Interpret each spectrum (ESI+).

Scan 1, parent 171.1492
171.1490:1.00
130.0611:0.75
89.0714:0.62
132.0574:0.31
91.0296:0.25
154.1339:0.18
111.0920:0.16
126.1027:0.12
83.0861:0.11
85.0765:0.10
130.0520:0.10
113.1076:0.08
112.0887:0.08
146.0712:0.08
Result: Tentative composition C9H19N2O+. A better scan would help confirm this. Retention 417 s.

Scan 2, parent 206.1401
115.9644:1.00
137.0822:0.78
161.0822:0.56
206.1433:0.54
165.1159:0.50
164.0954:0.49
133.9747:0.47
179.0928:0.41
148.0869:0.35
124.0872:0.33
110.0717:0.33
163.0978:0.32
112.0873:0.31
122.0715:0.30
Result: Neutral losses: C2H7N to 161.0822. Fragments with one fitting formula: 148.0869 C8H10N3+, 137.0822 C6H9N4+. Retention 419 s.

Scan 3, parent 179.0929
137.0822:1.00 (C6H9N4+ (loss of C2H2O))
116.9722:0.26
95.0609:0.22 (C5H7N2+ (loss of C3H4N2O))
179.0928:0.22 (C8H11N4O+ precursor)
136.0870:0.18 (C7H10N3+ (loss of HNCO))
110.0716:0.18 (C5H8N3+ (loss of C3H3NO))
139.0615:0.17 (C5H7N4O+ (loss of C3H4))
138.1024:0.17
112.0873:0.13 (C5H10N3+ (loss of C3HNO))
139.9880:0.11
139.0976:0.10
122.0716:0.10 (C6H8N3+ (loss of C2H3NO))
97.0765:0.09 (C5H9N2+ (loss of C3H2N2O))
96.0560:0.08 (C4H6N3+ (loss of C4H5NO))
Result: C8H11N4O+; most likely C8H10N4O as [M+H]+. No structure assigned. Confidence 0.83. Retention 419 s.

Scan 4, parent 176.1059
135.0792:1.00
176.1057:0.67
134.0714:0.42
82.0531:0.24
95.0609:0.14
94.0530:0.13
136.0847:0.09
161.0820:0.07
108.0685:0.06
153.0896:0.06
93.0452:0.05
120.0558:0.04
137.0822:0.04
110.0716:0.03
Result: Tentative composition C11H14NO+. A better scan would help confirm this. Retention 422 s.

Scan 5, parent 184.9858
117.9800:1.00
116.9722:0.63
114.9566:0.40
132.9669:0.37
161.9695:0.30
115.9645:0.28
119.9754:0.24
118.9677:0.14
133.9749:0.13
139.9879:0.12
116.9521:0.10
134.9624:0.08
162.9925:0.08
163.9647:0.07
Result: Likely inorganic or metal-containing ion. Confidence 0.80. Retention 422 s.

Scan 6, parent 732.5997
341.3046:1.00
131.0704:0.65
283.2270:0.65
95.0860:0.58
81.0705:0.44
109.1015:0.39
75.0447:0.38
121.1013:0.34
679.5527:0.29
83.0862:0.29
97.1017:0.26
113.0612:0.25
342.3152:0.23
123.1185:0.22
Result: Fragments with one fitting formula: 131.0704 C6H11O3+, 121.1013 C9H13+, 109.1015 C8H13+, 97.1017 C7H13+, 95.0860 C7H11+, 83.0862 C6H11+, 81.0705 C6H9+, 75.0447 C3H7O2+. Retention 423 s.

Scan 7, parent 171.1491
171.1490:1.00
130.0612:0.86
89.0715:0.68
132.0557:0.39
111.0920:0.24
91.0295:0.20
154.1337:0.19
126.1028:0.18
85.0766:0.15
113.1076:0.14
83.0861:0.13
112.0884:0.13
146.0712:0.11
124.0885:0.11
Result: Tentative composition C9H19N2O+. A better scan would help confirm this. Retention 423 s.

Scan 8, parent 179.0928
137.0822:1.00 (C6H9N4+ (loss of C2H2O))
116.9721:0.26
95.0608:0.23 (C5H7N2+ (loss of C3H4N2O))
179.0928:0.23 (C8H11N4O+ precursor)
136.0870:0.19 (C7H10N3+ (loss of HNCO))
138.1024:0.18
139.0615:0.16 (C5H7N4O+ (loss of C3H4))
110.0716:0.16 (C5H8N3+ (loss of C3H3NO))
112.0873:0.11 (C5H10N3+ (loss of C3HNO))
139.9879:0.10
139.0977:0.10
97.0764:0.10 (C5H9N2+ (loss of C3H2N2O))
122.0715:0.09 (C6H8N3+ (loss of C2H3NO))
162.1023:0.08
Result: C8H11N4O+; most likely C8H10N4O as [M+H]+. No structure assigned. Confidence 0.83. Retention 426 s.

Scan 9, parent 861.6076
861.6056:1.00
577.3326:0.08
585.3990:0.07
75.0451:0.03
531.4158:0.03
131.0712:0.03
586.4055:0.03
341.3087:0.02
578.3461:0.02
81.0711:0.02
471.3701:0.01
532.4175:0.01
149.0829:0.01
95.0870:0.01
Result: Fragments with one fitting formula: 131.0712 C6H11O3+. Retention 426 s.

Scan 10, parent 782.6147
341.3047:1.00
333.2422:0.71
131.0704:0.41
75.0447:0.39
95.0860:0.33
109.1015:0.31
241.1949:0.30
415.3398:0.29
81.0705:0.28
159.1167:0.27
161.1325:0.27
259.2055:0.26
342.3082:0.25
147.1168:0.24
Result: Fragments with one fitting formula: 161.1325 C12H17+, 159.1167 C12H15+, 147.1168 C11H15+, 131.0704 C6H11O3+, 109.1015 C8H13+, 95.0860 C7H11+, 81.0705 C6H9+, 75.0447 C3H7O2+. Retention 427 s.

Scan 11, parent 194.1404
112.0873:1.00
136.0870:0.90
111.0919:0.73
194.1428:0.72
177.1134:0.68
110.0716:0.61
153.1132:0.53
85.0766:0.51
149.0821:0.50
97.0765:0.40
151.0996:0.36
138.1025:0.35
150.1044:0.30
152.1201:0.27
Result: Neutral losses: NH3 to 177.1134, C2H7N to 149.0821. Tentative formulas, best first: C9H16N5+ (83% of fragment height). Top candidate: [M+H]+ of C9H15N5. If C9H16N5+: assigned ions: 153.1132 C7H13N4+, 149.0821 C7H9N4+, 138.1025 C7H12N3+, 136.0870 C7H10N3+, 112.0873 C5H10N3+, 111.0919 C6H11N2+, 110.0716 C5H8N3+, 97.0765 C5H9N2+, 85.0766 C4H9N2+. Retention 427 s.

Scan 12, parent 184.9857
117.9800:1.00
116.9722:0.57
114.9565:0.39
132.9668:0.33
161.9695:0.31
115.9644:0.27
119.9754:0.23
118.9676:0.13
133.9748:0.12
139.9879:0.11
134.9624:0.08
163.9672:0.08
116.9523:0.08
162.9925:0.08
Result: Likely inorganic or metal-containing ion. Confidence 0.80. Retention 428 s.

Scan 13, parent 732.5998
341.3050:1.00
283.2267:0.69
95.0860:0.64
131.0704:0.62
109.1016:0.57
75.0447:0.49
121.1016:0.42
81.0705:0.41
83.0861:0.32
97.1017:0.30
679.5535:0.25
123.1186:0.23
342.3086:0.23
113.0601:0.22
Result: Tentative formulas, best first: C41H82NO9+ (88% of fragment height). Top candidate: [M+H]+ of C41H81NO9. If C41H82NO9+: main product ions: 679.5535 C41H75O7+, 341.3050 C21H41O3+, 283.2267 C17H31O3+, 131.0704 C6H11O3+, 121.1016 C9H13+, 113.0601 C6H9O2+, 109.1016 C8H13+, 97.1017 C7H13+, 95.0860 C7H11+, 83.0861 C6H11+, 81.0705 C6H9+, 75.0447 C3H7O2+. Retention 428 s.

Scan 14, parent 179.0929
137.0821:1.00 (C6H9N4+ (loss of C2H2O))
116.9721:0.33
179.0927:0.21 (C8H11N4O+ precursor)
95.0608:0.20 (C5H7N2+ (loss of C3H4N2O))
138.1022:0.18
139.9878:0.16
136.0869:0.16 (C7H10N3+ (loss of HNCO))
110.0716:0.16 (C5H8N3+ (loss of C3H3NO))
139.0613:0.16 (C5H7N4O+ (loss of C3H4))
112.0873:0.13 (C5H10N3+ (loss of C3HNO))
139.0976:0.10
97.0765:0.10 (C5H9N2+ (loss of C3H2N2O))
122.0715:0.09 (C6H8N3+ (loss of C2H3NO))
138.0862:0.08
Result: C8H11N4O+; most likely C8H10N4O as [M+H]+. No structure assigned. Confidence 0.83. Retention 432 s.

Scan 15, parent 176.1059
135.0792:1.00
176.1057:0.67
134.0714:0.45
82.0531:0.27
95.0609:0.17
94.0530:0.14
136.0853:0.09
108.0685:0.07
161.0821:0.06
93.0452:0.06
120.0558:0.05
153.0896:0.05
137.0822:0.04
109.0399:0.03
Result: Fragments with one fitting formula: 134.0714 C7H8N3+. Retention 433 s.

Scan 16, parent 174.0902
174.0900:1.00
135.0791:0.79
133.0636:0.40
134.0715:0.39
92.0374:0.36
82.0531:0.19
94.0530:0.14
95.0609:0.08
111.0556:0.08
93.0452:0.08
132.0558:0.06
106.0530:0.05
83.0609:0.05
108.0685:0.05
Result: Fragments with one fitting formula: 132.0558 C7H6N3+. Retention 433 s.

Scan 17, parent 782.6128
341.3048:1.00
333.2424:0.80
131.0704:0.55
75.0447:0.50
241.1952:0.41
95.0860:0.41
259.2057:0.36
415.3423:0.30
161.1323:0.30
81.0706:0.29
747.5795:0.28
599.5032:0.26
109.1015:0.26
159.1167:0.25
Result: Fragments with one fitting formula: 161.1323 C12H17+, 159.1167 C12H15+, 131.0704 C6H11O3+, 109.1015 C8H13+, 95.0860 C7H11+, 81.0706 C6H9+, 75.0447 C3H7O2+. Retention 433 s.

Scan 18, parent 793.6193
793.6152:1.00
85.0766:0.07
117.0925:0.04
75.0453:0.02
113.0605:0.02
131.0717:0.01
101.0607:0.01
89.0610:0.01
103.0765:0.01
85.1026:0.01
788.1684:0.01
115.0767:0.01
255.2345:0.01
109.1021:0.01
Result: Fragments with one fitting formula: 113.0605 C6H9O2+, 109.1021 C8H13+, 85.0766 C4H9N2+. Retention 434 s.

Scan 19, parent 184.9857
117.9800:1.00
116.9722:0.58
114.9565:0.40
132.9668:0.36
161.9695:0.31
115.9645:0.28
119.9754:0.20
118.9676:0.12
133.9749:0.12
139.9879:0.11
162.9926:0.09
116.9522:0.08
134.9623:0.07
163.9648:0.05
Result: Likely inorganic or metal-containing ion. Confidence 0.80. Retention 434 s.

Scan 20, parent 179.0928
137.0822:1.00 (C6H9N4+ (loss of C2H2O))
116.9722:0.30
95.0609:0.23 (C5H7N2+ (loss of C3H4N2O))
179.0928:0.22 (C8H11N4O+ precursor)
138.1023:0.19
139.0615:0.18 (C5H7N4O+ (loss of C3H4))
136.0869:0.17 (C7H10N3+ (loss of HNCO))
110.0716:0.16 (C5H8N3+ (loss of C3H3NO))
139.9879:0.14
112.0874:0.12 (C5H10N3+ (loss of C3HNO))
139.0978:0.11
97.0765:0.10 (C5H9N2+ (loss of C3H2N2O))
111.0919:0.08 (C6H11N2+ (loss of C2N2O))
120.0559:0.08 (C6H6N3+ (loss of C2H5NO))
Result: C8H11N4O+; most likely C8H10N4O as [M+H]+. No structure assigned. Confidence 0.83. Retention 438 s.

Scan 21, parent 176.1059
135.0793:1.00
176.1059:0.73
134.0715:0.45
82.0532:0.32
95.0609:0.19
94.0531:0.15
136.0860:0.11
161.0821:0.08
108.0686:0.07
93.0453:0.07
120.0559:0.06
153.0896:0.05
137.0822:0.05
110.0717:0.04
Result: Unknown. Retention 439 s.

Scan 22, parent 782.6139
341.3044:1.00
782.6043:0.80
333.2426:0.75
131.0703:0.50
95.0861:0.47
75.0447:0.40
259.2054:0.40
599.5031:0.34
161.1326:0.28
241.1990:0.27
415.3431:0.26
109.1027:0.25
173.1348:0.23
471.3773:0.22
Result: Fragments with one fitting formula: 161.1326 C12H17+, 95.0861 C7H11+, 75.0447 C3H7O2+. Retention 439 s.

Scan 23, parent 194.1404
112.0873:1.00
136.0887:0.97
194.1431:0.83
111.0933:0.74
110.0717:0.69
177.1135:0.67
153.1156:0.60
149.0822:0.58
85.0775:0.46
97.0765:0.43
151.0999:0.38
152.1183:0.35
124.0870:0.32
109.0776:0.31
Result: Neutral losses: NH3 to 177.1135, C2H7N to 149.0822. Fragments with one fitting formula: 152.1183 C8H14N3+, 124.0870 C6H10N3+, 97.0765 C5H9N2+. Retention 439 s.

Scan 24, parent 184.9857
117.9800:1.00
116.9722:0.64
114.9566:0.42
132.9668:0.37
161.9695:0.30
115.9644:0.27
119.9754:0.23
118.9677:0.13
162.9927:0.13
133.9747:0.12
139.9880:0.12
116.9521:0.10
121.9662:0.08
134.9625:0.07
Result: Likely inorganic or metal-containing ion. Confidence 0.80. Retention 441 s.

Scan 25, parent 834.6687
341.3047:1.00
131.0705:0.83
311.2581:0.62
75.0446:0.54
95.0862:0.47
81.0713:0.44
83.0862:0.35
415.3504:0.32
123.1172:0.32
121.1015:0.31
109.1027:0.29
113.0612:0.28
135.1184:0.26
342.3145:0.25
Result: Fragments with one fitting formula: 131.0705 C6H11O3+, 123.1172 C9H15+, 121.1015 C9H13+, 95.0862 C7H11+, 83.0862 C6H11+, 75.0446 C3H7O2+. Retention 444 s.

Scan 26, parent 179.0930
137.0822:1.00 (C6H9N4+ (loss of C2H2O))
179.0927:0.23 (C8H11N4O+ precursor)
95.0609:0.22 (C5H7N2+ (loss of C3H4N2O))
116.9721:0.20
136.0870:0.18 (C7H10N3+ (loss of HNCO))
138.1023:0.17
139.0615:0.15 (C5H7N4O+ (loss of C3H4))
110.0717:0.15 (C5H8N3+ (loss of C3H3NO))
112.0873:0.11 (C5H10N3+ (loss of C3HNO))
139.0976:0.11
97.0765:0.10 (C5H9N2+ (loss of C3H2N2O))
139.9878:0.09
122.0714:0.09 (C6H8N3+ (loss of C2H3NO))
162.1024:0.07
Result: C8H11N4O+; most likely C8H10N4O as [M+H]+. No structure assigned. Confidence 0.83. Retention 444 s.

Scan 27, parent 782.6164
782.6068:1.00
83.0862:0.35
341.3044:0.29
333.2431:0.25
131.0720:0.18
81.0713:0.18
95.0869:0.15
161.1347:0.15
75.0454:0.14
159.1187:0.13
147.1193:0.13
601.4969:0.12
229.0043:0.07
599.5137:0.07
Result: Fragments with one fitting formula: 83.0862 C6H11+. Retention 448 s.

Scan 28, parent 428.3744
309.2783:1.00 (C20H37O2+)
428.3737:0.49 (C25H50NO4+ precursor)
311.2940:0.29 (C20H39O2+)
310.2875:0.22
85.0290:0.18 (C4H5O2+)
83.0868:0.07
95.0869:0.06
99.0457:0.06
81.0712:0.05
144.9837:0.03
107.0869:0.03
109.1024:0.03
97.1025:0.02
121.9672:0.02
Result: [M]+ of C25H50NO4; a weak lead is CCCCCCCCC=CCCCCCCCC(=O)OCC[N+](C)(CCO)CCO or something close to it. A better scan would help confirm this. Confidence 0.52. Retention 448 s.
Ranked candidates for C25H50NO4 [M]+: CCCCCCCCC=CCCCCCCCC(=O)OCC[N+](C)(CCO)CCO (0.52) | something else (0.48)

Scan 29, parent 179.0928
137.0822:1.00 (C6H9N4+ (loss of C2H2O))
179.0927:0.22 (C8H11N4O+ precursor)
136.0871:0.20 (C7H10N3+ (loss of HNCO))
95.0609:0.19 (C5H7N2+ (loss of C3H4N2O))
138.1023:0.19
110.0716:0.18 (C5H8N3+ (loss of C3H3NO))
139.0614:0.15 (C5H7N4O+ (loss of C3H4))
116.9721:0.15
112.0873:0.12 (C5H10N3+ (loss of C3HNO))
139.0977:0.11
97.0765:0.10 (C5H9N2+ (loss of C3H2N2O))
122.0715:0.08 (C6H8N3+ (loss of C2H3NO))
111.0919:0.08 (C6H11N2+ (loss of C2N2O))
96.0561:0.08 (C4H6N3+ (loss of C4H5NO))
Result: C8H11N4O+; most likely C8H10N4O as [M+H]+. No structure assigned. Confidence 0.83. Retention 450 s.

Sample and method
Listed for the study as a whole: Homo sapiens, environmental samples
MS platform: Orbitrap (Q-Exactive)
Preparation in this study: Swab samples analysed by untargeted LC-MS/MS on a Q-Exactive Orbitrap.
Study design: Runs are organised into five groups on two plates, with blanks and QC runs.
Material: swab
